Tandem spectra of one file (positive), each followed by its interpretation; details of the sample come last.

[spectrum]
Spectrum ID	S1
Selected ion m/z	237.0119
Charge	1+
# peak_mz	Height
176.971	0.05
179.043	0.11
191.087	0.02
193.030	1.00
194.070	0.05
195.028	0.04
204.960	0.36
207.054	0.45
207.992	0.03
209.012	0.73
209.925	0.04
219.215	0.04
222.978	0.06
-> Likely inorganic or metal-containing ion. This scan alone may not settle the call. RT = 728 s

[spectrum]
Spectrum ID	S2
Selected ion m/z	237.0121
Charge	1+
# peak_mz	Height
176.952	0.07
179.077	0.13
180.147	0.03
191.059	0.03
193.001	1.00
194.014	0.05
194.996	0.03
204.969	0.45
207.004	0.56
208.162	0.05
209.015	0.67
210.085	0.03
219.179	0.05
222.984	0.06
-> Likely inorganic or metal-containing ion. This scan alone may not settle the call. RT = 722 s

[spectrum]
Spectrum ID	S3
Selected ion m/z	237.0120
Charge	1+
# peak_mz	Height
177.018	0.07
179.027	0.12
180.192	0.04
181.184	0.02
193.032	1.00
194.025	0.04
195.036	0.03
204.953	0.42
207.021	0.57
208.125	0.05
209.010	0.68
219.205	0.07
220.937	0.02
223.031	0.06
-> Likely inorganic or metal-containing ion. This scan alone may not settle the call. RT = 721 s

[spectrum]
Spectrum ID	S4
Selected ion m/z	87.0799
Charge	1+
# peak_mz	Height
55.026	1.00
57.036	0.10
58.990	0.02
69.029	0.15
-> Best ion formula, uncertain: C5H11O+. This scan alone may not settle the call. Some main peaks are unassigned, so the spectrum may be mixed. RT = 718 s

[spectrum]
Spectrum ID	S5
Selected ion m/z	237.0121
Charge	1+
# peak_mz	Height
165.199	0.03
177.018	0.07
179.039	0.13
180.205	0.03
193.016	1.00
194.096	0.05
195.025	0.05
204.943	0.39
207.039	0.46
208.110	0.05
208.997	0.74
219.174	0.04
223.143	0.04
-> Likely inorganic or metal-containing ion. This scan alone may not settle the call. RT = 725 s

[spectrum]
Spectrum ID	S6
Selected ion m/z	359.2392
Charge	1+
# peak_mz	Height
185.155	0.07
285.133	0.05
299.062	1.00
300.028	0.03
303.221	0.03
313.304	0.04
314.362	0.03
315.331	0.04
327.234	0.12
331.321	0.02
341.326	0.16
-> Likely siloxane background ion. RT = 717 s

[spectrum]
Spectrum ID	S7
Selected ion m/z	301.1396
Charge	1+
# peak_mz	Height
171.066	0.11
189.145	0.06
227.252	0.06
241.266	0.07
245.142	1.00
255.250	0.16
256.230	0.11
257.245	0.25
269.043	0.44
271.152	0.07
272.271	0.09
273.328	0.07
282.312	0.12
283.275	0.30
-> The ion is C16H22NaO4+. Another ion of the same compound would help confirm this. Some main peaks are unassigned, so the spectrum may be mixed. RT = 718 s

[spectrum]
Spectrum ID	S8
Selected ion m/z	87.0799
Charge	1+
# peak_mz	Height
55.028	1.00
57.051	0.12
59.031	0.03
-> Best ion formula, uncertain: C5H11O+. This scan alone may not settle the call. Some main peaks are unassigned, so the spectrum may be mixed. RT = 736 s

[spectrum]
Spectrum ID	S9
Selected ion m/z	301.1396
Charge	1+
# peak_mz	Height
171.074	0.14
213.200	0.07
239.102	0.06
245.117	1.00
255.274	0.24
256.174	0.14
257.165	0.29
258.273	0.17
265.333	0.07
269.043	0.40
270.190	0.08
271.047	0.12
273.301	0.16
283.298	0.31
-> Best ion formula, uncertain: C16H22NaO4+. Another ion of the same compound would help confirm this. Some main peaks are unassigned, so the spectrum may be mixed. RT = 723 s

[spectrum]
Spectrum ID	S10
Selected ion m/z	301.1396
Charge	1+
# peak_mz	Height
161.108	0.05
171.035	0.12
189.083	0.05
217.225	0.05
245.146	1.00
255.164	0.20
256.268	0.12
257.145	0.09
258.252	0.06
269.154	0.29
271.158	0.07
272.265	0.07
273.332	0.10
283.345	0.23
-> Best ion formula, uncertain: C16H22NaO4+. Another ion of the same compound would help confirm this. Some main peaks are unassigned, so the spectrum may be mixed. RT = 721 s

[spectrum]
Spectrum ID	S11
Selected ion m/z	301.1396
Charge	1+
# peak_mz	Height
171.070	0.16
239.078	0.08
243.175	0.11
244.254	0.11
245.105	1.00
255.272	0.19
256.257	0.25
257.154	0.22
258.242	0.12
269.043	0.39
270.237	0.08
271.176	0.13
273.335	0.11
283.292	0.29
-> Best ion formula, uncertain: C16H22NaO4+. Another ion of the same compound would help confirm this. Some main peaks are unassigned, so the spectrum may be mixed. RT = 724 s

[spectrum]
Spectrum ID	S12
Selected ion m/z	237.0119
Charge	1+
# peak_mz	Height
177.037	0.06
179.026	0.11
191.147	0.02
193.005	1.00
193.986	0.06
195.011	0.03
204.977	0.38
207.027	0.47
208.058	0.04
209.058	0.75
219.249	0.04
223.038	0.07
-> Likely inorganic or metal-containing ion. This scan alone may not settle the call. RT = 726 s

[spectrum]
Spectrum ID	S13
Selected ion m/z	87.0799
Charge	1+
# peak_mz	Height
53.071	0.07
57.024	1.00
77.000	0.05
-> The ion is C5H11O+. This scan alone may not settle the call. Some main peaks are unassigned, so the spectrum may be mixed. RT = 731 s

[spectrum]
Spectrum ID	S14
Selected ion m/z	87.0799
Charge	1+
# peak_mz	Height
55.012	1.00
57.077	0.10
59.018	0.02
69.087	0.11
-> Best ion formula, uncertain: C5H11O+. This scan alone may not settle the call. Some main peaks are unassigned, so the spectrum may be mixed. RT = 735 s

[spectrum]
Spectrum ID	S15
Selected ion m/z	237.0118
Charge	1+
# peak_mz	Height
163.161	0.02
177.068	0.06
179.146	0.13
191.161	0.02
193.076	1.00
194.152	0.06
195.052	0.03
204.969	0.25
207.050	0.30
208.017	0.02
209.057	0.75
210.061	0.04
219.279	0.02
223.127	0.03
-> Likely inorganic or metal-containing ion. This scan alone may not settle the call. RT = 752 s

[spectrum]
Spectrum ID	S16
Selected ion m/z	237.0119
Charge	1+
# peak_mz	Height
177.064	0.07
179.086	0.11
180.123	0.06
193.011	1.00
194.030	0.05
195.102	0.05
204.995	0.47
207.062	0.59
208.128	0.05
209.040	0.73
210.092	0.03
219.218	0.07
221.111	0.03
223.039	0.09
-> Likely inorganic or metal-containing ion. This scan alone may not settle the call. RT = 719 s

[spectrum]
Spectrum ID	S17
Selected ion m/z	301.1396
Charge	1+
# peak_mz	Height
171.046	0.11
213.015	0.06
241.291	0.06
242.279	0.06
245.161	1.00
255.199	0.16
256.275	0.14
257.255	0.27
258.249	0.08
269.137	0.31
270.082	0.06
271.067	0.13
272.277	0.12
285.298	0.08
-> Best ion formula, uncertain: C16H22NaO4+. Another ion of the same compound would help confirm this. Some main peaks are unassigned, so the spectrum may be mixed. RT = 719 s

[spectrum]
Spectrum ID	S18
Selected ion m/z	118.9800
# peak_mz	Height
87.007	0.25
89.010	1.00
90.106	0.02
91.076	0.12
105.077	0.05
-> Likely inorganic or metal-containing ion. This scan alone may not settle the call. RT = 755 s

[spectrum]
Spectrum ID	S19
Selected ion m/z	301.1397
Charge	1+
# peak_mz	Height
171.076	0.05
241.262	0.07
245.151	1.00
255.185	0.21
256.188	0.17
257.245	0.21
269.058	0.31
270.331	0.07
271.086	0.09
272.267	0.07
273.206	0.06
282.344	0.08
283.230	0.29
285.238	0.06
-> Best ion formula, uncertain: C16H22NaO4+. Another ion of the same compound would help confirm this. Some main peaks are unassigned, so the spectrum may be mixed. RT = 722 s

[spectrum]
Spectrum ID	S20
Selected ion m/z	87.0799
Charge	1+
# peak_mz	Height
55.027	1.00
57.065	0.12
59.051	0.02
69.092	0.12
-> Best ion formula, uncertain: C5H11O+. This scan alone may not settle the call. Some main peaks are unassigned, so the spectrum may be mixed. RT = 725 s

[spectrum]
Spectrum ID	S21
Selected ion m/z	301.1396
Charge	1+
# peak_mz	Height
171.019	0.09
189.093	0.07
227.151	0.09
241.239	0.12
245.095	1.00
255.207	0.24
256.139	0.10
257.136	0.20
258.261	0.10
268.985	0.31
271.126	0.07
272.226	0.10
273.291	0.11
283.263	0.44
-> The ion is C16H22NaO4+. Another ion of the same compound would help confirm this. Some main peaks are unassigned, so the spectrum may be mixed. RT = 717 s

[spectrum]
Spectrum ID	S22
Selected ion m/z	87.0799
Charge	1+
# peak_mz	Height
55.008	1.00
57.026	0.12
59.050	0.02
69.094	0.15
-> The ion is C5H11O+. This scan alone may not settle the call. Some main peaks are unassigned, so the spectrum may be mixed. RT = 719 s

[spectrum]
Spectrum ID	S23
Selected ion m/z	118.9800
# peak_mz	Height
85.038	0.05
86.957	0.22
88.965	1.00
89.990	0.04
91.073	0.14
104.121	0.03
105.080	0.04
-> Likely inorganic or metal-containing ion. This scan alone may not settle the call. RT = 718 s

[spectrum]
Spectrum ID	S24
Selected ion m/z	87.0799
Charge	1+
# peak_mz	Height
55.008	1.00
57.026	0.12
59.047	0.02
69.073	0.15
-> The ion is C5H11O+. This scan alone may not settle the call. Some main peaks are unassigned, so the spectrum may be mixed. RT = 720 s

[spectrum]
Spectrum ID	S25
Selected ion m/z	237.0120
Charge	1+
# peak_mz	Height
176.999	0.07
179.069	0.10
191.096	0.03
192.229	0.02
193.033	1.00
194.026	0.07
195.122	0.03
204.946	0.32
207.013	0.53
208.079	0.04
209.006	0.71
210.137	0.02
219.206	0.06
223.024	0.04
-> Likely inorganic or metal-containing ion. This scan alone may not settle the call. RT = 727 s

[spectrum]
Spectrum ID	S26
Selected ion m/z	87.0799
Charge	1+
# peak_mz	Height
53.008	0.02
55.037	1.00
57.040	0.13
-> Best ion formula, uncertain: C5H11O+. This scan alone may not settle the call. Some main peaks are unassigned, so the spectrum may be mixed. RT = 738 s

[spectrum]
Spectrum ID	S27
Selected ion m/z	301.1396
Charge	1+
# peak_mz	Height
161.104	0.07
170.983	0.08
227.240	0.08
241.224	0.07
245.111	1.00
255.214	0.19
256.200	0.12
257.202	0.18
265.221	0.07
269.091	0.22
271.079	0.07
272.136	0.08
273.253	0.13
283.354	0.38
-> The ion is C16H22NaO4+. Another ion of the same compound would help confirm this. Some main peaks are unassigned, so the spectrum may be mixed. RT = 716 s

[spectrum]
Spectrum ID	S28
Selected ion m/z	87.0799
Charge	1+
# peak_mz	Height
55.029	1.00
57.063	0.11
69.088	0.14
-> Best ion formula, uncertain: C5H11O+. This scan alone may not settle the call. Some main peaks are unassigned, so the spectrum may be mixed. RT = 724 s

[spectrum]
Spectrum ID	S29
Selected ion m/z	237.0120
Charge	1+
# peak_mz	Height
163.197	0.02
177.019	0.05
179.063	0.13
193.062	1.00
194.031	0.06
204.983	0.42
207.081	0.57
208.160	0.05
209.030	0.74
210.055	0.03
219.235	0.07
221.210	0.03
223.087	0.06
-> Likely inorganic or metal-containing ion. This scan alone may not settle the call. RT = 723 s

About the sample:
Species: Homo sapiens
Acquired on: LTQ Orbitrap Velos (Thermo Scientific)
Run details: material: maternal plasma
Study: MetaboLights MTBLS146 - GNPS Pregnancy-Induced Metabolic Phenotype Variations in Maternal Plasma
